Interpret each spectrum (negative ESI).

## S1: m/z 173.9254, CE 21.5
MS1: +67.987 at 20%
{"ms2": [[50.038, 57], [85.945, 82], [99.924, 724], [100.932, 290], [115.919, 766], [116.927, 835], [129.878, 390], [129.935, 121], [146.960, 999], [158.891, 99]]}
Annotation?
Likely inorganic or metal-containing ion. Retention 10.8 min.

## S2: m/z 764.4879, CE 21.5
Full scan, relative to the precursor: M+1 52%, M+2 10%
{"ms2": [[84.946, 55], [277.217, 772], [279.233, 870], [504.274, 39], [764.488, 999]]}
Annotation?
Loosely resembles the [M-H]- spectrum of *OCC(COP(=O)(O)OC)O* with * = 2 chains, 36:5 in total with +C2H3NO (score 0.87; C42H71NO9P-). Retention 10.8 min.

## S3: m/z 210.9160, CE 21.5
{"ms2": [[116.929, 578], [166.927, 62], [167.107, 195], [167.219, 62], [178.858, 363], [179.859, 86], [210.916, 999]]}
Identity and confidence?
Likely inorganic or metal-containing ion. Retention 10.7 min.

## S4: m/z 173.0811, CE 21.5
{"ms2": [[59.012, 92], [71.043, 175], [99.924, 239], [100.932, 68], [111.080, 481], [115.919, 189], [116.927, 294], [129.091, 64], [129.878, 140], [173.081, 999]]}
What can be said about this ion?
Likely inorganic or metal-containing ion. This scan alone may not settle the call. Retention 10.8 min.

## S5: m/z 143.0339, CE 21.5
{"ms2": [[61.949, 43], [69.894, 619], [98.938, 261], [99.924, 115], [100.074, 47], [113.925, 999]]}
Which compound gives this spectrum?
Likely inorganic or metal-containing ion. The spectrum may be mixed. Retention 10.7 min.

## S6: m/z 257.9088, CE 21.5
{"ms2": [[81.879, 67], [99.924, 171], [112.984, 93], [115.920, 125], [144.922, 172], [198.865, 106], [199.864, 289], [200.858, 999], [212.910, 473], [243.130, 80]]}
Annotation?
Likely inorganic or metal-containing ion. Retention 10.7 min.

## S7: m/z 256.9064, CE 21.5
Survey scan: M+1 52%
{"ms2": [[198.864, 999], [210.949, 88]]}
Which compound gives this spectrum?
Likely inorganic or metal-containing ion. This scan alone may not settle the call. Retention 10.8 min.

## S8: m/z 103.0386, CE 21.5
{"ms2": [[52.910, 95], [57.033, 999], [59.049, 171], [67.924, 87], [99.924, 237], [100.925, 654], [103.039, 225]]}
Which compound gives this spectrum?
Neutral losses: CH2O2 to 57.033. The spectrum may be mixed. Retention 10.8 min.

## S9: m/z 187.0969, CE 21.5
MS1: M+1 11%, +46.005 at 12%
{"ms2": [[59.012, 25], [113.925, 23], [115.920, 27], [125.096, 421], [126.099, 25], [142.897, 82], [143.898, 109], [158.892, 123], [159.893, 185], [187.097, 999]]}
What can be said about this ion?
Likely inorganic or metal-containing ion. This scan alone may not settle the call. Retention 10.9 min.

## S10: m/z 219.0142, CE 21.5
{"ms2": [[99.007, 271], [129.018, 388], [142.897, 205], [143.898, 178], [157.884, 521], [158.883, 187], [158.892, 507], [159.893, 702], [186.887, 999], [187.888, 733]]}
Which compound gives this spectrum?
Likely inorganic or metal-containing ion. Retention 10.8 min.

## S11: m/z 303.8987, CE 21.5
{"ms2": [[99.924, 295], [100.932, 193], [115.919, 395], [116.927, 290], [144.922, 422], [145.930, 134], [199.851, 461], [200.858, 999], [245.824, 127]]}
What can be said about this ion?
Likely inorganic or metal-containing ion. Retention 10.7 min.

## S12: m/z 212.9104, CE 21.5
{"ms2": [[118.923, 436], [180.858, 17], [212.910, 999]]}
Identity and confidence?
Likely inorganic or metal-containing ion. Retention 10.8 min.

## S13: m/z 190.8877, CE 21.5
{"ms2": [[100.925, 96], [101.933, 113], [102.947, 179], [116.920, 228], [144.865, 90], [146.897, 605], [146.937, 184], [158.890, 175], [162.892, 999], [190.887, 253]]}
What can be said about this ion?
Likely inorganic or metal-containing ion. The spectrum may be mixed. Retention 10.7 min.

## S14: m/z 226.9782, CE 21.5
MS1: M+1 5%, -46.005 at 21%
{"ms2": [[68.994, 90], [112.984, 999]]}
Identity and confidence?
Likely inorganic or metal-containing ion. This scan alone may not settle the call. Retention 10.8 min.

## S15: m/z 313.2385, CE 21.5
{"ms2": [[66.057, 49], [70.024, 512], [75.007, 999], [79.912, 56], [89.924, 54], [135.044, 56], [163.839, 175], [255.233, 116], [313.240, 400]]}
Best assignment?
C18H33O4-; most likely C18H34O4 as [M-H]-. No structure assigned. Retention 10.7 min.

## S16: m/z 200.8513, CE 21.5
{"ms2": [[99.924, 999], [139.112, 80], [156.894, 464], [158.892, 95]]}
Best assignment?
Likely inorganic or metal-containing ion. This scan alone may not settle the call. The spectrum may be mixed. Retention 10.8 min.

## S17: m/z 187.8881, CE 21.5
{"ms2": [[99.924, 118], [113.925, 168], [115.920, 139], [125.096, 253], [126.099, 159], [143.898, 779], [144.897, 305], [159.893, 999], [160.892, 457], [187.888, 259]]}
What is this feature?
Likely inorganic or metal-containing ion. Retention 10.9 min.

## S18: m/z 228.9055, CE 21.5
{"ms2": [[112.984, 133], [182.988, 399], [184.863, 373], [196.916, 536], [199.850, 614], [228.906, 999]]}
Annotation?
Likely inorganic or metal-containing ion. Retention 10.8 min.

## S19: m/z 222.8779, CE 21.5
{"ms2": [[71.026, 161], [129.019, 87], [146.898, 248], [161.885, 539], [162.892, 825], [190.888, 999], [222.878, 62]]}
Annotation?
Likely inorganic or metal-containing ion. Retention 10.7 min.

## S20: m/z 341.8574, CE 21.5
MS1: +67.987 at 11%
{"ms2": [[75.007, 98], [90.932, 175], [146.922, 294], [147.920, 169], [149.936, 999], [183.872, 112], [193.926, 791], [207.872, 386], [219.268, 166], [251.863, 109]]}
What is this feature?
Likely inorganic or metal-containing ion. Retention 10.7 min.

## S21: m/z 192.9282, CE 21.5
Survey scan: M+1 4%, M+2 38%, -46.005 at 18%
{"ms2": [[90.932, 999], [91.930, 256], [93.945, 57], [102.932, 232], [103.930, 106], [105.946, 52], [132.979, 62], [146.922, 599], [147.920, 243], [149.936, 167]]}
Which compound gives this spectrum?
Likely inorganic or metal-containing ion. Retention 10.8 min.

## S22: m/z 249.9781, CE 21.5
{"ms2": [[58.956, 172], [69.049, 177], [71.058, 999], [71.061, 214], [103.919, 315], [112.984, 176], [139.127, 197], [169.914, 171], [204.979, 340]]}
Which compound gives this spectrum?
Likely inorganic or metal-containing ion. The spectrum may be mixed. Retention 10.9 min.

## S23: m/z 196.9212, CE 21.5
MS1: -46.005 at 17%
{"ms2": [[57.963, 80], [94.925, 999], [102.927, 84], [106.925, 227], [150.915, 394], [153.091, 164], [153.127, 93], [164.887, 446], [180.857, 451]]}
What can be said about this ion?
Likely inorganic or metal-containing ion. Retention 10.8 min.

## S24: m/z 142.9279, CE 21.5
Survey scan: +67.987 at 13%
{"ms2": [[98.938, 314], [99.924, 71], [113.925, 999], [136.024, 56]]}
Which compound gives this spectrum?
Likely inorganic or metal-containing ion. Retention 10.8 min.

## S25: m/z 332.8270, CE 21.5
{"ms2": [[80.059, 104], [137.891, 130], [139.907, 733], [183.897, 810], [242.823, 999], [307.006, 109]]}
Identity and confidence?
Likely inorganic or metal-containing ion. Retention 10.8 min.

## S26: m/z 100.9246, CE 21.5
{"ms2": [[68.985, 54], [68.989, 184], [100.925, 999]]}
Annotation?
Likely inorganic or metal-containing ion. This scan alone may not settle the call. The spectrum may be mixed. Retention 10.8 min.

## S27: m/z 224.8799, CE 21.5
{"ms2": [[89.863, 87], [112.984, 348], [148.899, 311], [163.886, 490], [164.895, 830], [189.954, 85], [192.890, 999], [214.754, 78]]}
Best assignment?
Likely inorganic or metal-containing ion. Retention 10.7 min.

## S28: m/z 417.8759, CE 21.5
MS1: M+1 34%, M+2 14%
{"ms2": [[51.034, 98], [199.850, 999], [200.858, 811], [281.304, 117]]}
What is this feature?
Likely inorganic or metal-containing ion. Retention 10.8 min.

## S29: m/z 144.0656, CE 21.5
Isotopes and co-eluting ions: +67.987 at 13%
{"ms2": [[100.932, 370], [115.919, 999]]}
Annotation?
Likely inorganic or metal-containing ion. Retention 10.9 min.

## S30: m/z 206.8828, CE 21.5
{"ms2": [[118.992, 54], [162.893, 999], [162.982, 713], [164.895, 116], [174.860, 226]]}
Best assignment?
Likely inorganic or metal-containing ion. The spectrum may be mixed. Retention 10.8 min.

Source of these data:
Source: Solanum lycopersicum
Acquired on: Thermo Q Exactive Plus Orbitrap
Study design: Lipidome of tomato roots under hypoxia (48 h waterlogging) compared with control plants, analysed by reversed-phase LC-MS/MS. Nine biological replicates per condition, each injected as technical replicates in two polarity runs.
Sample metadata: material: roots; extract: isopropanol/chloroform/methanol lipid extraction; strain: Moneymaker; treatment: hypoxia (48 h waterlogging); method: C30 reversed phase, negative mode
Study: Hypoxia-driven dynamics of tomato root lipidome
